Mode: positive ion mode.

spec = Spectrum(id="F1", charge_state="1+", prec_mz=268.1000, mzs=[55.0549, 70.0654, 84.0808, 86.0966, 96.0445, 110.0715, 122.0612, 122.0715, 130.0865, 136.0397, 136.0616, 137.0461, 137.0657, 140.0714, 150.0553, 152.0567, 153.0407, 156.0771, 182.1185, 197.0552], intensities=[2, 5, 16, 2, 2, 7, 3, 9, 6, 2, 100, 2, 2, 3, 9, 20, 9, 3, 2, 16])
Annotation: By mass alone: 130.0865 C6H12NO2+, 84.0808 C5H10N+. Often a marker: 84.0808 (lysine or pipecolate immonium); isomers are possible. It comes off at 25 s.

spec = Spectrum(id="F2", charge_state="1+", prec_mz=310.1752, mzs=[60.0562, 70.0653, 81.0333, 84.0809, 98.0598, 102.0911, 110.0712, 116.0701, 126.0547, 128.0704, 129.1021, 130.0863, 136.0758, 160.0754, 172.0442, 180.1021, 195.1130, 212.7504, 213.1231, 263.1028, 265.1533, 310.1754], intensities=[3, 90, 3, 36, 23, 6, 5, 26, 23, 4, 3, 7, 5, 3, 3, 3, 13, 3, 100, 5, 3, 62], assignment=["", "C4H8N+", "", "C5H10N+", "C5H8NO+", "C5H12NO+", "C5H8N3+", "C5H10NO2+", "C6H8NO2+", "C6H10NO2+", "", "C6H12NO2+", "C8H10NO+", "", "", "", "C10H15N2O2+", "", "C10H17N2O3+ loss of C5H7NO", "", "", "precursor"])
Annotation: [M+H]+ of C15H23N3O4; probably Pro-Pro-Pro, O=C(O)C1CCCN1C(=O)C1CCCN1C(=O)C1CCCN1 or a near isomer. Likely class: Polypeptides. Confidence 0.77. It comes off at 25 s.
Candidates for C15H23N3O4 [M+H]+, with the chance of each: Pro-Pro-Pro, O=C(O)C1CCCN1C(=O)C1CCCN1C(=O)C1CCCN1 0.77; other 0.23

spec = Spectrum(id="F3", charge_state="1+", prec_mz=323.1800, mzs=[58.0656, 60.0560, 70.0653, 72.0809, 84.0807, 86.0964, 101.1072, 110.0710, 127.0865, 130.0860, 150.0548, 176.0698, 189.8724, 219.0759, 238.1534, 264.1339, 279.1696], intensities=[9, 100, 4, 4, 22, 2, 2, 2, 51, 5, 4, 3, 2, 4, 4, 23, 9], assignment=["C3H8N+", "", "", "C4H10N+", "C5H10N+", "", "", "", "C6H11N2O+", "C6H12NO2+", "", "", "", "", "", "C13H18N3O3+ loss of CH5N3", ""])
Annotation: Best ion formula, uncertain: C14H23N6O3+. Confidence 0.58. It comes off at 25 s.

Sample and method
Species: Mus musculus
MS platform: Q Exactive
This injection: extract: methanol-water (1:1); treatment: MV; material: stool; method: C18 reverse phase, positive mode, Q Exactive; strain: C57BL/6N; sleep: sleep deprivation; latitude and longitude as deposited: 42.06 N, 87.67 W; time: post stress
Study: ONR Primary - Stool
Tags: sleep, GNPS, ONR, Stool, Metabolomics
MassIVE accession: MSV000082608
